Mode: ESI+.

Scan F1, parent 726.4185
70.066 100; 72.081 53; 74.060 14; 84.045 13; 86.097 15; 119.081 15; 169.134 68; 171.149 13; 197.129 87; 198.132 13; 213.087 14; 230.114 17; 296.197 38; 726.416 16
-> Best ion formula, uncertain: C37H56N7O8+. Confidence 0.68. Retention 3.9 min.
Peak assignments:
- 726.416 C37H56N7O8+ precursor
- 296.197 C15H26N3O3+
- 230.114 C9H16N3O4+
- 213.087 C9H13N2O4+
- 197.129 C10H17N2O2+
- 171.149 C9H19N2O+
- 169.134 C9H17N2O+
- 119.081 C4H11N2O2+
- 86.097 C5H12N+
- 84.045 C4H6NO+
- 74.060 C3H8NO+
- 72.081 C4H10N+
- 70.066 C4H8N+

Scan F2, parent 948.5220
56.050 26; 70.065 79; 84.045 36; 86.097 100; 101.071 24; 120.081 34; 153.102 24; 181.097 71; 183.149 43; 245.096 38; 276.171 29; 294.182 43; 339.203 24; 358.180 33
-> By mass alone: 153.102 C8H13N2O+, 120.081 C8H10N+, 101.071 C4H9N2O+, 86.097 C5H12N+, 84.045 C4H6NO+, 70.065 C4H8N+, 56.050 C3H6N+. No confident formula. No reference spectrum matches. Retention 3.9 min.

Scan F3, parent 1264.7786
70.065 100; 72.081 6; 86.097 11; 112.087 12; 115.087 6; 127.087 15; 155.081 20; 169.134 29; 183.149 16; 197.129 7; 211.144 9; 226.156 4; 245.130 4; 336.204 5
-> By mass alone: 169.134 C9H17N2O+, 155.081 C7H11N2O2+, 127.087 C6H11N2O+, 115.087 C5H11N2O+, 112.087 C5H10N3+, 86.097 C5H12N+, 72.081 C4H10N+, 70.065 C4H8N+. No confident formula. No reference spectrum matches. Retention 4.0 min.

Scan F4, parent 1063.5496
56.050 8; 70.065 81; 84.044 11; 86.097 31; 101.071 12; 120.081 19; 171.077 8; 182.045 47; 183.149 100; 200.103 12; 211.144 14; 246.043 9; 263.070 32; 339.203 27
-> By mass alone: 171.077 C7H11N2O3+, 120.081 C8H10N+, 101.071 C4H9N2O+, 86.097 C5H12N+, 84.044 C4H6NO+, 70.065 C4H8N+, 56.050 C3H6N+. No confident formula. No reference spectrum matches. Retention 4.0 min.

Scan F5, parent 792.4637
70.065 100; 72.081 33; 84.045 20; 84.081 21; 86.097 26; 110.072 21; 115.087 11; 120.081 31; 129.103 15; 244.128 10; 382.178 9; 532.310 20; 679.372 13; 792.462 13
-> C40H63N7NaO8+; most likely C40H63N7O8 as [M+Na]+. No structure assigned. This ion alone may not settle the call. Confidence 0.80. Retention 4.0 min.
Peak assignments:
- 792.462 C40H63N7NaO8+ precursor
- 679.372 C37H51N4O8+
- 129.103 C6H13N2O+
- 120.081 C8H10N+
- 115.087 C5H11N2O+
- 110.072 C5H8N3+
- 86.097 C5H12N+
- 84.081 C5H10N+
- 84.045 C4H6NO+
- 72.081 C4H10N+
- 70.065 C4H8N+

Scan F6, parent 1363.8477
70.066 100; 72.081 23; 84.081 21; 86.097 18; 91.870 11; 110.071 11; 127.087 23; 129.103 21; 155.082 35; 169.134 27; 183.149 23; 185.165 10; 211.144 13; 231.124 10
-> By mass alone: 169.134 C9H17N2O+, 155.082 C7H11N2O2+, 129.103 C6H13N2O+, 127.087 C6H11N2O+, 110.071 C5H8N3+, 86.097 C5H12N+, 84.081 C5H10N+, 72.081 C4H10N+, 70.066 C4H8N+. No confident formula. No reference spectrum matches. Retention 4.0 min.

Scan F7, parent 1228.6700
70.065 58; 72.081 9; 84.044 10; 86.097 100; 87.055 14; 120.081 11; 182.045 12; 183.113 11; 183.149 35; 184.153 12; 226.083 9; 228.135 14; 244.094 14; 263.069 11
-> By mass alone: 120.081 C8H10N+, 87.055 C3H7N2O+, 86.097 C5H12N+, 84.044 C4H6NO+, 72.081 C4H10N+, 70.065 C4H8N+. No confident formula. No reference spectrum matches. Retention 4.0 min.

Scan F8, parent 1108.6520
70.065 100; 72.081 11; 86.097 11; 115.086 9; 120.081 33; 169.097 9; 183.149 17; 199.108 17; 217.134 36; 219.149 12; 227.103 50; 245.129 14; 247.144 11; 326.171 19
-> By mass alone: 169.097 C8H13N2O2+, 120.081 C8H10N+, 115.086 C5H11N2O+, 86.097 C5H12N+, 72.081 C4H10N+, 70.065 C4H8N+. No confident formula. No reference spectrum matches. Retention 4.1 min.

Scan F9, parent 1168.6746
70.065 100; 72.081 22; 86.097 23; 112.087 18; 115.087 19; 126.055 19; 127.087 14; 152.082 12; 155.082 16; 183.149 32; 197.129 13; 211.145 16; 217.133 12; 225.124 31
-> By mass alone: 155.082 C7H11N2O2+, 152.082 C7H10N3O+, 127.087 C6H11N2O+, 126.055 C6H8NO2+, 115.087 C5H11N2O+, 112.087 C5H10N3+, 86.097 C5H12N+, 72.081 C4H10N+, 70.065 C4H8N+. No confident formula. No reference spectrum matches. Retention 4.1 min.

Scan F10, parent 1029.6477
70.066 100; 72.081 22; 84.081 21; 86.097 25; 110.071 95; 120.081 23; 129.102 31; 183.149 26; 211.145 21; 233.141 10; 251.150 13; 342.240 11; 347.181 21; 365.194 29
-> By mass alone: 129.102 C6H13N2O+, 120.081 C8H10N+, 110.071 C5H8N3+, 86.097 C5H12N+, 84.081 C5H10N+, 72.081 C4H10N+, 70.066 C4H8N+. No confident formula. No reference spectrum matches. Retention 4.1 min.

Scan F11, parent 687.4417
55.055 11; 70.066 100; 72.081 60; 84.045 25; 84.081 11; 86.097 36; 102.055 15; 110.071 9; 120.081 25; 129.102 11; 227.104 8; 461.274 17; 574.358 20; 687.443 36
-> C34H60N6NaO7+; most likely C34H60N6O7 as [M+Na]+. No structure assigned. This ion alone may not settle the call. Confidence 0.77. Retention 4.1 min.
Peak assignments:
- 687.443 C34H60N6NaO7+ precursor
- 574.358 C28H49N5NaO6+
- 129.102 C6H13N2O+
- 120.081 C8H10N+
- 110.071 C5H8N3+
- 102.055 C4H8NO2+
- 86.097 C5H12N+
- 84.081 C5H10N+
- 84.045 C4H6NO+
- 72.081 C4H10N+
- 70.066 C4H8N+
- 55.055 C4H7+

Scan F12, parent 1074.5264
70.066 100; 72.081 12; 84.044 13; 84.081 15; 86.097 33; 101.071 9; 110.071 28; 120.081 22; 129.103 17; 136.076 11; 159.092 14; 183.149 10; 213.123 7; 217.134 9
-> Tentatively CC(NC(=O)C(NC(=O)C(N)Cc1ccccc1)C(C)C)C(=O)N1CCCC1C(=O)NC(Cc1ccccc1)C(=O)N1CCCC1C(=O)NC(CCC(=O)O)C(=O)NC(C(=O)NC(Cc1ccccc1)C(=O)O)C(C)C or a related isomer (C55H73N9O12, [M+Na]+). This ion alone may not settle the call. Confidence 0.59. Retention 4.2 min.
Peak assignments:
- 217.134 C13H17N2O+
- 213.123 C10H17N2O3+
- 183.149 C10H19N2O+
- 159.092 C10H11N2+
- 136.076 C8H10NO+
- 129.103 C6H13N2O+
- 120.081 C8H10N+
- 110.071 C5H8N3+
- 101.071 C4H9N2O+
- 86.097 C5H12N+
- 84.081 C5H10N+
- 84.044 C4H6NO+
- 72.081 C4H10N+
- 70.066 C4H8N+

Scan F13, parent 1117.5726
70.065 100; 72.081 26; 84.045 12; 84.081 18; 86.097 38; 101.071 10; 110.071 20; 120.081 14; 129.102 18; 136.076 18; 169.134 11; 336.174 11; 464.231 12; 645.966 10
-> By mass alone: 136.076 C8H10NO+, 129.102 C6H13N2O+, 120.081 C8H10N+, 110.071 C5H8N3+, 101.071 C4H9N2O+, 86.097 C5H12N+, 84.081 C5H10N+, 84.045 C4H6NO+, 72.081 C4H10N+, 70.065 C4H8N+. No confident formula. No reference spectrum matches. Retention 4.3 min.

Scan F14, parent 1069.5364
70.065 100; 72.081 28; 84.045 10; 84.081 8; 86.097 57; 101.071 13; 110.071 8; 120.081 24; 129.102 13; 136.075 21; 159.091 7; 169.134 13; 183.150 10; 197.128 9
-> C49H78N10NaO13S+; most likely C49H78N10O13S as [M+Na]+. No structure assigned. This ion alone may not settle the call. Confidence 0.80. Retention 4.3 min.
Peak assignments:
- 197.128 C10H17N2O2+
- 183.150 C10H19N2O+
- 169.134 C9H17N2O+
- 159.091 C10H11N2+
- 136.075 C8H10NO+
- 129.102 C6H13N2O+
- 120.081 C8H10N+
- 110.071 C5H8N3+
- 101.071 C4H9N2O+
- 86.097 C5H12N+
- 84.081 C5H10N+
- 84.045 C4H6NO+
- 72.081 C4H10N+
- 70.065 C4H8N+

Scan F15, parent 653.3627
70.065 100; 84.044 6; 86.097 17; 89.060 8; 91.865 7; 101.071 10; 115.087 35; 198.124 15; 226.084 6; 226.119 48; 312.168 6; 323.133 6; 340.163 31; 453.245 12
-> C29H49N8O9+; most likely C29H48N8O9 as [M+H]+. No structure assigned. Confidence 0.87. Retention 4.4 min.
Peak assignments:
- 453.245 C20H33N6O6+
- 340.163 C14H22N5O5+
- 312.168 C13H22N5O4+
- 226.119 C10H16N3O3+
- 226.084 C10H8N7+
- 198.124 C9H16N3O2+
- 115.087 C5H11N2O+
- 101.071 C4H9N2O+
- 89.060 C4H9O2+
- 86.097 C5H12N+
- 84.044 C4H6NO+
- 70.065 C4H8N+

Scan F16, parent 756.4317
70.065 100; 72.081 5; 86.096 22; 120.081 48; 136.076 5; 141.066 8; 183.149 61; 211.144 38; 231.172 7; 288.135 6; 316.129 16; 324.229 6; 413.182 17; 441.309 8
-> By mass alone: 141.066 C6H9N2O2+, 136.076 C8H10NO+, 120.081 C8H10N+, 86.096 C5H12N+, 72.081 C4H10N+, 70.065 C4H8N+. No confident formula. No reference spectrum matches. Retention 4.4 min.

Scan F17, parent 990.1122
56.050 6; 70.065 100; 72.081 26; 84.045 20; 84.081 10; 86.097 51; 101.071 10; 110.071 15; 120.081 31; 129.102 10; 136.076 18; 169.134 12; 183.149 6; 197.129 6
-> By mass alone: 169.134 C9H17N2O+, 136.076 C8H10NO+, 129.102 C6H13N2O+, 120.081 C8H10N+, 110.071 C5H8N3+, 101.071 C4H9N2O+, 86.097 C5H12N+, 84.081 C5H10N+, 84.045 C4H6NO+, 72.081 C4H10N+, 70.065 C4H8N+, 56.050 C3H6N+. No confident formula. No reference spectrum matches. Retention 4.5 min.

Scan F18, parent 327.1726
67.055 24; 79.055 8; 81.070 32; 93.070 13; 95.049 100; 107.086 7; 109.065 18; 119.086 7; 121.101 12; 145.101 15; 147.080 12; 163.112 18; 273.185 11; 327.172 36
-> By mass alone: 163.112 C11H15O+, 145.101 C11H13+, 121.101 C9H13+, 119.086 C9H11+, 109.065 C7H9O+, 107.086 C8H11+, 95.049 C6H7O+, 93.070 C7H9+, 81.070 C6H9+, 79.055 C6H7+, 67.055 C5H7+. Tentative formulas, best first: C17H28O4P+, score 0.24. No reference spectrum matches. Retention 4.5 min.

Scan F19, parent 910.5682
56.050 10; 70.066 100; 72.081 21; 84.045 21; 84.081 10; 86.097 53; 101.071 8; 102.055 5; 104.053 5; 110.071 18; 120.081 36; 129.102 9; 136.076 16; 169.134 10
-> By mass alone: 169.134 C9H17N2O+, 136.076 C8H10NO+, 129.102 C6H13N2O+, 120.081 C8H10N+, 110.071 C5H8N3+, 102.055 C4H8NO2+, 101.071 C4H9N2O+, 86.097 C5H12N+, 84.081 C5H10N+, 84.045 C4H6NO+, 72.081 C4H10N+, 70.066 C4H8N+, 56.050 C3H6N+. No confident formula. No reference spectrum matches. Retention 4.6 min.

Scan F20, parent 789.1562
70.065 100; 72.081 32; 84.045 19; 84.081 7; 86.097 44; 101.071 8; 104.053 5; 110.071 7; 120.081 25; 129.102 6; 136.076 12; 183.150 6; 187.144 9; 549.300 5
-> By mass alone: 136.076 C8H10NO+, 120.081 C8H10N+, 110.071 C5H8N3+, 101.071 C4H9N2O+, 86.097 C5H12N+, 84.081 C5H10N+, 84.045 C4H6NO+, 72.081 C4H10N+, 70.065 C4H8N+. No confident formula. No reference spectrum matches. Retention 4.6 min.

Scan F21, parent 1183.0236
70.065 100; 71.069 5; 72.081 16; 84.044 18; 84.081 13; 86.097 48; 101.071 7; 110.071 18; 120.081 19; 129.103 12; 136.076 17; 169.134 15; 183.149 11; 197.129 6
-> By mass alone: 169.134 C9H17N2O+, 136.076 C8H10NO+, 129.103 C6H13N2O+, 120.081 C8H10N+, 110.071 C5H8N3+, 101.071 C4H9N2O+, 86.097 C5H12N+, 84.081 C5H10N+, 84.044 C4H6NO+, 72.081 C4H10N+, 70.065 C4H8N+. No confident formula. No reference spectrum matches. Retention 4.6 min.

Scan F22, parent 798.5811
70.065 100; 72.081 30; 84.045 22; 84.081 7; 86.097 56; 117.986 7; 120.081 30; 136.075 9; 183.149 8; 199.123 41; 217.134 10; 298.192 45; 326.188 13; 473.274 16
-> By mass alone: 120.081 C8H10N+, 86.097 C5H12N+, 84.081 C5H10N+, 84.045 C4H6NO+, 72.081 C4H10N+, 70.065 C4H8N+. No confident formula. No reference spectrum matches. Retention 4.6 min.

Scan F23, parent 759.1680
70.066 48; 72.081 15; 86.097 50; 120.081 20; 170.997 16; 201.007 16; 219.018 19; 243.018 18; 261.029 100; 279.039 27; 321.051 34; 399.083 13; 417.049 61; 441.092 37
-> By mass alone: 120.081 C8H10N+, 86.097 C5H12N+, 72.081 C4H10N+, 70.066 C4H8N+. No confident formula. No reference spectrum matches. Retention 4.7 min.

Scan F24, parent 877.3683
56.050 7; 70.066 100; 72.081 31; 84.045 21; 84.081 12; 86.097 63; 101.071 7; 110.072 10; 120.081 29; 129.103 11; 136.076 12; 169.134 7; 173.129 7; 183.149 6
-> By mass alone: 173.129 C8H17N2O2+, 120.081 C8H10N+, 110.072 C5H8N3+, 101.071 C4H9N2O+, 86.097 C5H12N+, 84.081 C5H10N+, 84.045 C4H6NO+, 72.081 C4H10N+, 70.066 C4H8N+, 56.050 C3H6N+. No confident formula. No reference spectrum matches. Retention 4.7 min.

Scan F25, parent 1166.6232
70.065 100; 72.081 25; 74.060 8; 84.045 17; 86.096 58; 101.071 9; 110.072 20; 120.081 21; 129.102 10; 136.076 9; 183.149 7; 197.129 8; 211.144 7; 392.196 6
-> By mass alone: 136.076 C8H10NO+, 129.102 C6H13N2O+, 120.081 C8H10N+, 110.072 C5H8N3+, 101.071 C4H9N2O+, 86.096 C5H12N+, 84.045 C4H6NO+, 74.060 C3H8NO+, 72.081 C4H10N+, 70.065 C4H8N+. No confident formula. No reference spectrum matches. Retention 4.7 min.

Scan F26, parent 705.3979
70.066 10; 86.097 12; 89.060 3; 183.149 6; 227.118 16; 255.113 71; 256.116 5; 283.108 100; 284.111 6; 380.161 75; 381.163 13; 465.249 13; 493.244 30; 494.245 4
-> By mass alone: 86.097 C5H12N+, 70.066 C4H8N+. No confident formula. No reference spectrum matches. Retention 4.7 min.

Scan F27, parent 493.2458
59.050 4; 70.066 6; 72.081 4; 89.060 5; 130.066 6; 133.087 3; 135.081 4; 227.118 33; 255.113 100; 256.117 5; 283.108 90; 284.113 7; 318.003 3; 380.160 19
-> By mass alone: 89.060 C4H9O2+, 70.066 C4H8N+. No confident formula. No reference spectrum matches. Retention 4.7 min.

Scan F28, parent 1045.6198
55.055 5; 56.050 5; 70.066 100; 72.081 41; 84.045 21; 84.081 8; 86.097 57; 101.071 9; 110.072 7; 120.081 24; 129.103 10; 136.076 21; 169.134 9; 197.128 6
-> By mass alone: 169.134 C9H17N2O+, 136.076 C8H10NO+, 129.103 C6H13N2O+, 120.081 C8H10N+, 110.072 C5H8N3+, 101.071 C4H9N2O+, 86.097 C5H12N+, 84.081 C5H10N+, 84.045 C4H6NO+, 72.081 C4H10N+, 70.066 C4H8N+, 55.055 C4H7+. No confident formula. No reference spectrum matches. Retention 4.8 min.

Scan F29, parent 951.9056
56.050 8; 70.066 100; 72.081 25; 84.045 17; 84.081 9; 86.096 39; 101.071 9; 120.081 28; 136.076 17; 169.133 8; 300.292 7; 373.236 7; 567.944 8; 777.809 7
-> By mass alone: 136.076 C8H10NO+, 120.081 C8H10N+, 101.071 C4H9N2O+, 86.096 C5H12N+, 84.081 C5H10N+, 84.045 C4H6NO+, 72.081 C4H10N+, 70.066 C4H8N+, 56.050 C3H6N+. No confident formula. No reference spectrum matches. Retention 5.0 min.

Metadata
Mass spectrometer: Q Exactive
Run type: medium control
Study: Cheese culture extracts 20190516
Keywords: cheese, bacteria, siderophore
MassIVE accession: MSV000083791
